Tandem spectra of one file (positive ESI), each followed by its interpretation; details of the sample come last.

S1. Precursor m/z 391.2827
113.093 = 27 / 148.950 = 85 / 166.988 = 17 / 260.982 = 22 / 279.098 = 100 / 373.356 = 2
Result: Tentative composition C24H39O4+. A better scan would help confirm this. Some main peaks are unassigned, so the spectrum may be mixed. Retention 4484 s.

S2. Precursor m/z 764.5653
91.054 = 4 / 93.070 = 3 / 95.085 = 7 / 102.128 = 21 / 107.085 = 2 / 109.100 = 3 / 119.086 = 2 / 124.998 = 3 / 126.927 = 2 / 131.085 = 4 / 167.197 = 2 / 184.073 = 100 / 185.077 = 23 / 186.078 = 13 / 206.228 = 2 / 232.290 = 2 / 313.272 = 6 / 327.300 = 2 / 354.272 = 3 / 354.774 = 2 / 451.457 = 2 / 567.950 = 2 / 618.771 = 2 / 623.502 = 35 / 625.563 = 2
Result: By mass alone: 102.128 C6H16N+, 95.085 C7H11+. Formula: undetermined. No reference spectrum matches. Retention 4514 s.

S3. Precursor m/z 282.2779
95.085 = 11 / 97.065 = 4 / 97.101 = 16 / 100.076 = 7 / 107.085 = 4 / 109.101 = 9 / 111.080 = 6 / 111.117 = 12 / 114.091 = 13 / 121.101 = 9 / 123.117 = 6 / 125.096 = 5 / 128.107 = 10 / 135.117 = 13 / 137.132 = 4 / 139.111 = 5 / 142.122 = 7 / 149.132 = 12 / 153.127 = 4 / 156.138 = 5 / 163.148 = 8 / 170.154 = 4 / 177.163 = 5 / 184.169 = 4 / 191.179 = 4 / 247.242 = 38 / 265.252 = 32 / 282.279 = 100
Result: A weak lead: FA 18:1 amide, C18H35NO, [M+H]+. Confidence 0.53. Retention 4516 s.
Peak assignments: m/z 282.279 precursor | m/z 265.252 C18H33O+ (loss of NH3) | m/z 247.242 C18H31+ (loss of H2O + NH3) | m/z 184.169 C11H22NO+ (loss of C7H14) | m/z 170.154 C10H20NO+ | m/z 156.138 C9H18NO+ | m/z 153.127 C10H17O+ | m/z 149.132 C11H17+ | m/z 142.122 C8H16NO+ | m/z 139.111 C9H15O+ | m/z 137.132 C10H17+ | m/z 135.117 C10H15+ | m/z 128.107 C7H14NO+ | m/z 125.096 C8H13O+ | m/z 123.117 C9H15+ | m/z 121.101 C9H13+ | m/z 114.091 C6H12NO+ | m/z 111.117 C8H15+ | m/z 111.080 C7H11O+ | m/z 109.101 C8H13+ | m/z 107.085 C8H11+ | m/z 100.076 C5H10NO+ | m/z 97.101 C7H13+ | m/z 97.065 C6H9O+ | m/z 95.085 C7H11+

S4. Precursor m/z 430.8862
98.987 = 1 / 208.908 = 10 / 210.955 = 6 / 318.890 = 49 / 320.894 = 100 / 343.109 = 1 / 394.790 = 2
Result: Likely inorganic or metal-containing ion. A better scan would help confirm this. Confidence 0.78. Retention 4455 s.

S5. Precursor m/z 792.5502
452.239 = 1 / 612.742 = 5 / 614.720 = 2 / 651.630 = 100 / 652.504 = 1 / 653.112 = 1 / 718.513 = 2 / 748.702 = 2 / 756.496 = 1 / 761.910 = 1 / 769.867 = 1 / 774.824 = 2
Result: Ion formula C45H79NO8P+; adduct and structure open. A better scan would help confirm this. Some main peaks are unassigned, so the spectrum may be mixed. Retention 4464 s.

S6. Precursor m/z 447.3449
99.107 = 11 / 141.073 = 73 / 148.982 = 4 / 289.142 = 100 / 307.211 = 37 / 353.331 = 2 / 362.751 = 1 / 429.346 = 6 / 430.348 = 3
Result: Tentative composition C28H47O4+. Some main peaks are unassigned, so the spectrum may be mixed. Retention 4517 s.

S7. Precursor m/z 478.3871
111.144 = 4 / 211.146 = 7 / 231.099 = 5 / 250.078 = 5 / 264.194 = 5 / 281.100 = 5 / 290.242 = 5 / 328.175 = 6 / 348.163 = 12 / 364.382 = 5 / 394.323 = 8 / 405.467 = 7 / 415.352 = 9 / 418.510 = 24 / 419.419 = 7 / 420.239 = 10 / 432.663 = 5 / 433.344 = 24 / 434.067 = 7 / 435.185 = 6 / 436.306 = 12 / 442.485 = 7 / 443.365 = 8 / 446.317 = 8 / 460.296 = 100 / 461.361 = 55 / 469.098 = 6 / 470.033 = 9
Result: Tentative composition C29H52NO4+. Retention 4486 s.

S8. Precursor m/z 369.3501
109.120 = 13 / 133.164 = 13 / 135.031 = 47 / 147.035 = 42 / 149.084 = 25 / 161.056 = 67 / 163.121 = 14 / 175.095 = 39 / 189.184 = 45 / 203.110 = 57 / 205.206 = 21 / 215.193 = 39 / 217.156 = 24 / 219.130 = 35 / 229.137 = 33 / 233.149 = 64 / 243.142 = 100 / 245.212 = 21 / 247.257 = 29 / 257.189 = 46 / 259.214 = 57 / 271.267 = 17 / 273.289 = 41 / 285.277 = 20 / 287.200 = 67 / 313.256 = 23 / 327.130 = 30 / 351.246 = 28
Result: Ion formula C27H45+; adduct and structure open. A better scan would help confirm this. Some main peaks are unassigned, so the spectrum may be mixed. Retention 4477 s.

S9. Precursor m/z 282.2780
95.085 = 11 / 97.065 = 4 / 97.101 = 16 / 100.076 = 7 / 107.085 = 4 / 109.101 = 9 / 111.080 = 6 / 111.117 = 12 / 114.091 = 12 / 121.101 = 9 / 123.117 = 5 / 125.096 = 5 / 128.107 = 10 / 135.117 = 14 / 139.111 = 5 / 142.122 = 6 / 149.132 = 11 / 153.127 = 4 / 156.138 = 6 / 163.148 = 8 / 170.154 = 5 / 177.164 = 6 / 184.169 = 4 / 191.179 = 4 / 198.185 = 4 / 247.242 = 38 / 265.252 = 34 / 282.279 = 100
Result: A weak lead: FA 18:1 amide, C18H35NO, [M+H]+. Confidence 0.53. Retention 4449 s.
Peak assignments: m/z 282.279 precursor | m/z 265.252 C18H33O+ (loss of NH3) | m/z 247.242 C18H31+ (loss of H2O + NH3) | m/z 198.185 C12H24NO+ (loss of C6H12) | m/z 184.169 C11H22NO+ (loss of C7H14) | m/z 170.154 C10H20NO+ | m/z 156.138 C9H18NO+ | m/z 153.127 C10H17O+ | m/z 149.132 C11H17+ | m/z 142.122 C8H16NO+ | m/z 139.111 C9H15O+ | m/z 135.117 C10H15+ | m/z 128.107 C7H14NO+ | m/z 125.096 C8H13O+ | m/z 123.117 C9H15+ | m/z 121.101 C9H13+ | m/z 114.091 C6H12NO+ | m/z 111.117 C8H15+ | m/z 111.080 C7H11O+ | m/z 109.101 C8H13+ | m/z 107.085 C8H11+ | m/z 100.076 C5H10NO+ | m/z 97.101 C7H13+ | m/z 97.065 C6H9O+ | m/z 95.085 C7H11+

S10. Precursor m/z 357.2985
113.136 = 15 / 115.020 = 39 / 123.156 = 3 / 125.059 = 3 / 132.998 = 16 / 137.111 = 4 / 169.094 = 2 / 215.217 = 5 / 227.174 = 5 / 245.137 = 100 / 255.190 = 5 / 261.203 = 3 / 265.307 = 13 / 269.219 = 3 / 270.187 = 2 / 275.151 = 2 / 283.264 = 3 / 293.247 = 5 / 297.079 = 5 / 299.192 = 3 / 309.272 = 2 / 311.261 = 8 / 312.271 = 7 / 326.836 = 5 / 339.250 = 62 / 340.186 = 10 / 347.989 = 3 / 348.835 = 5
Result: Tentative composition C21H41O4+. Some main peaks are unassigned, so the spectrum may be mixed. Retention 4513 s.

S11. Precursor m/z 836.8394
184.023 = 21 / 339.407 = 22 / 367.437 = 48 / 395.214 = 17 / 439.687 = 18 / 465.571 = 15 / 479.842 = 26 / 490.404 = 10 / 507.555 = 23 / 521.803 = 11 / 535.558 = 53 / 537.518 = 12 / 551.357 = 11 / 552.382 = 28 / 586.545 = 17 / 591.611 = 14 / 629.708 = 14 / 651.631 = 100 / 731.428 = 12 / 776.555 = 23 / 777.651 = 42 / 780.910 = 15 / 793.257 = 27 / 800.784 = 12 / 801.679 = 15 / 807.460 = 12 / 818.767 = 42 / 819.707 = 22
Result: Tentative composition C54H110NO4+. A better scan would help confirm this. Retention 4491 s.

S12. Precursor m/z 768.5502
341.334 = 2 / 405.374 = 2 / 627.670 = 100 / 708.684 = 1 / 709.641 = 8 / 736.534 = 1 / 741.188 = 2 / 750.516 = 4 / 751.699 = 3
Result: Tentative composition C43H79NO8P+. Some main peaks are unassigned, so the spectrum may be mixed. Retention 4498 s.

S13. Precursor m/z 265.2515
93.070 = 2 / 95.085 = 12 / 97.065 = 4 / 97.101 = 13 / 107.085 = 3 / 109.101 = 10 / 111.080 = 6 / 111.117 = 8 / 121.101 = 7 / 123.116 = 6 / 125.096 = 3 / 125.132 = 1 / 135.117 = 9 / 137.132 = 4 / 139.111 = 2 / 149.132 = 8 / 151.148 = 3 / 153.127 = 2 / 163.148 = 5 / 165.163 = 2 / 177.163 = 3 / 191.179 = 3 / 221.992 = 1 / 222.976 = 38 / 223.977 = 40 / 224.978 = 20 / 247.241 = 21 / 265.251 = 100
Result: Ion formula C18H33O+; adduct and structure open. Likely class: Fatty Acyls. Confidence 1.00. Retention 4471 s.
Peak assignments: m/z 265.251 precursor | m/z 247.241 C18H31+ (loss of H2O) | m/z 191.179 C14H23+ (loss of C4H10O) | m/z 177.163 C13H21+ (loss of C5H12O) | m/z 165.163 C12H21+ | m/z 163.148 C12H19+ | m/z 153.127 C10H17O+ | m/z 151.148 C11H19+ | m/z 149.132 C11H17+ | m/z 139.111 C9H15O+ | m/z 137.132 C10H17+ | m/z 135.117 C10H15+ | m/z 125.096 C8H13O+ | m/z 123.116 C9H15+ | m/z 121.101 C9H13+ | m/z 111.117 C8H15+ | m/z 111.080 C7H11O+ | m/z 109.101 C8H13+ | m/z 107.085 C8H11+ | m/z 97.101 C7H13+ | m/z 97.065 C6H9O+ | m/z 95.085 C7H11+ | m/z 93.070 C7H9+

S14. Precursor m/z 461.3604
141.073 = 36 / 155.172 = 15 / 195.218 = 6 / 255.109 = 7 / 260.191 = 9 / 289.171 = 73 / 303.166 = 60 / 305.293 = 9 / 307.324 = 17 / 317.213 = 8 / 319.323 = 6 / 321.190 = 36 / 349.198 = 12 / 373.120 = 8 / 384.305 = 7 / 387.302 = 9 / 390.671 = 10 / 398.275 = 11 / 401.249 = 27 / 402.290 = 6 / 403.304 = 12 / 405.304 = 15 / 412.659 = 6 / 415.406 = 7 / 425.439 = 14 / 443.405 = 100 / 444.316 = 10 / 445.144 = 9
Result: Ion formula C29H49O4+; adduct and structure open. A better scan would help confirm this. Some main peaks are unassigned, so the spectrum may be mixed. Retention 4469 s.

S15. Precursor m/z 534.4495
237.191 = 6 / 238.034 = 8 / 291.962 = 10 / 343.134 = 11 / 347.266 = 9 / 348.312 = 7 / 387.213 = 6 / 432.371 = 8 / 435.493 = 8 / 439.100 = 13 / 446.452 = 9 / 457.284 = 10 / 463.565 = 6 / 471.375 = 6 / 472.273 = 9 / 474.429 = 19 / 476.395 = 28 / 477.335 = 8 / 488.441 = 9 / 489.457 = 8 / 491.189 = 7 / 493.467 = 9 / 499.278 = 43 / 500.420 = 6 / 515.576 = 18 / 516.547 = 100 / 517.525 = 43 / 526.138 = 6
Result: Tentative composition C33H60NO4+. A better scan would help confirm this. Some main peaks are unassigned, so the spectrum may be mixed. Retention 4511 s.

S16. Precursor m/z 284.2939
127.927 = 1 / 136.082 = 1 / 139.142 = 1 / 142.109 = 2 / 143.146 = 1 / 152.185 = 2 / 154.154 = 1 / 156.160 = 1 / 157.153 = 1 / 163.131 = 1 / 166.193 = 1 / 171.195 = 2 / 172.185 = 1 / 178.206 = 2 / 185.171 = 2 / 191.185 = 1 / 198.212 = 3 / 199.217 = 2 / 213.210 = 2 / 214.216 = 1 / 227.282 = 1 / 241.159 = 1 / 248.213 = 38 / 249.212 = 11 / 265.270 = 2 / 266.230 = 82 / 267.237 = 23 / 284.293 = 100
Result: Tentative composition C18H38NO+. Some main peaks are unassigned, so the spectrum may be mixed. Retention 4485 s.

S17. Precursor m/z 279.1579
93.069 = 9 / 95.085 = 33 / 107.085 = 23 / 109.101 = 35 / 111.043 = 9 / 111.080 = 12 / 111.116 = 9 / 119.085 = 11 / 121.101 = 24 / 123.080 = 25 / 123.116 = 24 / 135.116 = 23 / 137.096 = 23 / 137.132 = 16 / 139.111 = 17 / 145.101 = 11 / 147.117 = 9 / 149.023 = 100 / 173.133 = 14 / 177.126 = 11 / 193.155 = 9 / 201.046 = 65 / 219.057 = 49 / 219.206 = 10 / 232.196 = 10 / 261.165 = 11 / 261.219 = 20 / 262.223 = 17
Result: C16H23O4+; most likely C16H22O4 as [M+H]+. No structure assigned. Likely class: Benzene and substituted derivatives. Confidence 0.95. Retention 4479 s.
Peak assignments: m/z 173.133 C13H17+ | m/z 149.023 C8H5O3+ | m/z 147.117 C11H15+ | m/z 145.101 C11H13+ | m/z 139.111 C9H15O+ | m/z 137.132 C10H17+ | m/z 137.096 C9H13O+ | m/z 135.116 C10H15+ | m/z 123.116 C9H15+ | m/z 123.080 C8H11O+ | m/z 121.101 C9H13+ | m/z 119.085 C9H11+ | m/z 111.080 C7H11O+ | m/z 111.043 C6H7O2+ | m/z 109.101 C8H13+ | m/z 107.085 C8H11+ | m/z 95.085 C7H11+ | m/z 93.069 C7H9+
Candidates for C16H22O4 [M+H]+, with the chance of each: 0.30 Dibutyl phthalate, CCCCOC(=O)c1ccccc1C(=O)OCCCC | 0.07 Diisobutyl phthalate, CC(C)COC(=O)c1ccccc1C(=O)OCC(C)C | 0.63 none of these

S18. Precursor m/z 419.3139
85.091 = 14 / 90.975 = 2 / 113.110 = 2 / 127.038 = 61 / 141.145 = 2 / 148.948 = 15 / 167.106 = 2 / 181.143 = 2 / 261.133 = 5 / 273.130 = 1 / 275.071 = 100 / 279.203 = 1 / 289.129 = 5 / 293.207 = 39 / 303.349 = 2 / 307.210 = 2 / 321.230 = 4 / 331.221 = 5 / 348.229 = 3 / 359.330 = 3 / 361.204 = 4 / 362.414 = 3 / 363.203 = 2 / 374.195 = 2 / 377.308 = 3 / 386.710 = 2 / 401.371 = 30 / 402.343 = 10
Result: Ion formula C26H43O4+; adduct and structure open. A better scan would help confirm this. Some main peaks are unassigned, so the spectrum may be mixed. Retention 4489 s.

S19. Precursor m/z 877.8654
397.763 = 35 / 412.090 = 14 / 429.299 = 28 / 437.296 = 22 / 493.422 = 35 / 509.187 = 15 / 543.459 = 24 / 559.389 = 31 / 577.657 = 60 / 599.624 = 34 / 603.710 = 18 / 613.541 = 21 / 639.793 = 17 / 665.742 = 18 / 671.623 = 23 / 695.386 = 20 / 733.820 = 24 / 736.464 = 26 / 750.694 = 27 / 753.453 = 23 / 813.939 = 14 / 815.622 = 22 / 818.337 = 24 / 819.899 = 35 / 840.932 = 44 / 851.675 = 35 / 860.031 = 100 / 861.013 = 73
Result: Tentative composition C56H113N2O4+. This ion alone may not settle the call. Retention 4488 s.

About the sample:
Source: Mus musculus
Instrument: LTQ Orbitrap Velos
Preparation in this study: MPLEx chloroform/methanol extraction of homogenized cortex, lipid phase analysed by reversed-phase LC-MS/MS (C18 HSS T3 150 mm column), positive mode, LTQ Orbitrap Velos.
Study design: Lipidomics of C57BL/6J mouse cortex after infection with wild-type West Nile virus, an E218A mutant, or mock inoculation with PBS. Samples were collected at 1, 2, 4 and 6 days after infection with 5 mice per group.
Sample: extract: MPLEx chloroform/methanol, lipid phase; time: 4 days; strain: C57BL/6J; method: LC-MS/MS lipidomics, positive mode, C18 150 mm; material: brain cortex; treatment: West Nile virus E218A mutant
Project: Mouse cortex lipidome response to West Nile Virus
Keywords: omics, lipidomics, WNV
Repository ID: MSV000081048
